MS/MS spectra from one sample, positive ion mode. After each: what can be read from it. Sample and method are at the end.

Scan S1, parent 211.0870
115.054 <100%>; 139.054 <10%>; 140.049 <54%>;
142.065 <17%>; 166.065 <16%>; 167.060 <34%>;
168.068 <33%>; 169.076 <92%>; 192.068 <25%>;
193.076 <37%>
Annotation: Mass differences fit H2O to 193.076, C2H2O to 169.076, CH3NO to 166.065. Fragments: 193.076 C13H9N2+, 169.076 C11H9N2+, 140.049 C10H6N+, 115.054 C9H7+. Tentatively 1-acetyl beta carboline, CC(=O)c1nccc2c1[nH]c1ccccc12 or a related isomer (C13H10N2O, [M+H]+). Estimated probability 0.58. It comes off at 735 s.
Chance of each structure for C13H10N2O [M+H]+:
48% 1-acetyl beta carboline, CC(=O)c1nccc2c1[nH]c1ccccc12
6% 1-(1H-perimidin-2-yl)ethanone, CC(=O)C1=Nc2cccc3cccc(c23)N1
3% 1-(9H-pyrido[3,4-b]indol-4-yl)ethanone, CC(=O)c1cncc2[nH]c3ccccc3c12
43% other

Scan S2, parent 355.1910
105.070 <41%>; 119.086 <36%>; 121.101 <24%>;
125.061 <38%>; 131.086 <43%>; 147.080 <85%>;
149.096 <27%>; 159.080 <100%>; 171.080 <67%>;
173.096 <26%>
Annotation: Peaks explained: 171.080 C12H11O+, 159.080 C11H11O+, 147.080 C10H11O+, 131.086 C10H11+, 125.061 C7H9O2+, 105.070 C8H9+. Likely formula C22H26O4 ([M+H]+, ion C22H27O4+). Estimated probability 0.84. It comes off at 811 s.
Chance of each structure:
11% meprednisone, CC1CC2C3CCC4=CC(=O)C=CC4(C)C3C(=O)CC2(C)C1(O)C(=O)CO as [M+H-H2O]+
7% Prednylidene, C=C1CC2C3CCC4=CC(=O)C=CC4(C)C3C(O)CC2(C)C1(O)C(=O)CO as [M+H-H2O]+
4% CC1CC2C3CCC4=CC(=O)C=CC4(C)C34OC4CC2(C)C12OCC2=O as [M+H]+
78% other

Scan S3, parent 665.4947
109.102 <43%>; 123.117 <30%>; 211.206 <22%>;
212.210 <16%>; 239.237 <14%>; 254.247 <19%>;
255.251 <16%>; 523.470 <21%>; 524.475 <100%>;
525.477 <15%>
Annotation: Mass differences fit C2H8NO4P to 524.475. Small ions: 123.117 C9H15+, 109.102 C8H13+. It comes off at 821 s.

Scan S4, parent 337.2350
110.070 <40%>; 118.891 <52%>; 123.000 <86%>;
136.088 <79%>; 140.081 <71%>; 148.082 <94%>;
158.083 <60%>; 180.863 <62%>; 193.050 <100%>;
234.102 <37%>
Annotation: Unassigned. It comes off at 871 s.

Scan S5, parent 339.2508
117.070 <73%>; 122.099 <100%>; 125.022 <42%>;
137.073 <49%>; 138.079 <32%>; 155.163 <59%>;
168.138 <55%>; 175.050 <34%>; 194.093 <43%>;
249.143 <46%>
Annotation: Small ions: 117.070 C9H9+. It comes off at 902 s.

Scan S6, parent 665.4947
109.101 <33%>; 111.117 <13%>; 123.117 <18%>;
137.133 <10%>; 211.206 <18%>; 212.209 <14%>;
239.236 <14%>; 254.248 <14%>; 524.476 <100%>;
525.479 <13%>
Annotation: Mass differences fit C2H8NO4P to 524.476. Small ions: 137.133 C10H17+, 123.117 C9H15+, 111.117 C8H15+, 109.101 C8H13+. It comes off at 914 s.

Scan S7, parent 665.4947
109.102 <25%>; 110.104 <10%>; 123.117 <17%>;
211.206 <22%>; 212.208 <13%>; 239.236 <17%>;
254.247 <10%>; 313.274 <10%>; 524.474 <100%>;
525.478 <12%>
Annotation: Mass differences fit C2H8NO4P to 524.474. Composition C35H71NO8P+; not identified further. The selected precursor is its M+1 isotope peak. It comes off at 950 s.

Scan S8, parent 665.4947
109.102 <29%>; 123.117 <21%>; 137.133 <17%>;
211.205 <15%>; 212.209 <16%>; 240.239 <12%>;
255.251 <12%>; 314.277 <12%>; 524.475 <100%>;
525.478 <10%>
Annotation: Mass differences fit C2H8NO4P to 524.475. Small ions: 137.133 C10H17+, 123.117 C9H15+, 109.102 C8H13+. It comes off at 1006 s.

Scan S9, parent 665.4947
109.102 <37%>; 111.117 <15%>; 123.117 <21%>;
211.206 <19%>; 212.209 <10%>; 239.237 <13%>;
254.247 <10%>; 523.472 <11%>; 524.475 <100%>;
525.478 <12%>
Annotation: Mass differences fit C2H8NO4P to 524.475. Small ions: 123.117 C9H15+, 111.117 C8H15+, 109.102 C8H13+. It comes off at 1124 s.

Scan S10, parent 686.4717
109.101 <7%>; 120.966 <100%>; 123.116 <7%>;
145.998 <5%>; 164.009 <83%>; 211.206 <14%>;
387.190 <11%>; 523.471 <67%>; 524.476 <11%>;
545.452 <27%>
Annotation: Mass differences fit C2H8NO4P to 545.452. Composition C35H70NNaO8P+; not identified further. Estimated probability 0.97. It comes off at 1312 s.

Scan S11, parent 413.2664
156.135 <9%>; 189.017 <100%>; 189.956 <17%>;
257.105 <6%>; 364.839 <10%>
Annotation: Tentatively Dioctyl Phthalate, CCCCCCCCOC(=O)c1ccccc1C(=O)OCCCCCCCC or a related isomer (C24H38O4, [M+Na]+). Class: Benzene and substituted derivatives. A better scan would help confirm this. Estimated probability 0.53. It comes off at 1358 s.
Chance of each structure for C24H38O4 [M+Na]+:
53% Dioctyl Phthalate, CCCCCCCCOC(=O)c1ccccc1C(=O)OCCCCCCCC
10% Diisooctyl phthalate, CC(C)CCCCCOC(=O)c1ccccc1C(=O)OCCCCCC(C)C
3% CCCCCCC(C)OC(=O)c1ccccc1C(=O)OC(C)CCCCCC
34% other

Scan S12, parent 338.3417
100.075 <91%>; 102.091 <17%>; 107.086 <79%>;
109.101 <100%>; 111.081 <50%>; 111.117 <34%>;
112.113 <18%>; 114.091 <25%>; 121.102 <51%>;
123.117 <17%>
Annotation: Main product ions: 121.102 C9H13+, 109.101 C8H13+, 107.086 C8H11+, 100.075 C5H10NO+. Likely formula C22H43NO ([M+H]+, ion C22H44NO+). Class: Fatty Acyls. Estimated probability 0.90. It comes off at 1430 s.

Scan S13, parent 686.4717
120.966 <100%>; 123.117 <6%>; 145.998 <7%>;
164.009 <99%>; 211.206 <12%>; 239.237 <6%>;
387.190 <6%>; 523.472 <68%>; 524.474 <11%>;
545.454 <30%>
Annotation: Mass differences fit C2H8NO4P to 545.454. Assigned ions: 545.454 C33H62NaO4+, 239.237 C16H31O+, 211.206 C14H27O+, 164.009 C2H8NNaO4P+, 145.998 C2H6NNaO3P+, 123.117 C9H15+. Composition C35H70NNaO8P+; not identified further. Class: Glycerophospholipids. Estimated probability 0.97. It comes off at 1545 s.

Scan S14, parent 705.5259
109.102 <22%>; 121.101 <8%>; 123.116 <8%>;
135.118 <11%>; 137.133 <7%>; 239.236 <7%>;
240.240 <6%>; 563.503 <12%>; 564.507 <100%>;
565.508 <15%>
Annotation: Mass differences fit C2H8NO4P to 564.507. Small ions: 137.133 C10H17+, 123.116 C9H15+, 121.101 C9H13+, 109.102 C8H13+. It comes off at 1557 s.

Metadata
Species named by the depositors: Environmental
MS platform: Agilent 6545 LC/Q-TOF
Study design: Ex vivo communities derived from human microbiome samples were incubated with a range of drugs to study microbial drug metabolism. Runs cover drug incubations in several donor communities and in GAM medium with each drug.
Run details: treatment: Betamethasone; medium: GAM medium
Dataset: Drug metabolism by the human gut microbiome
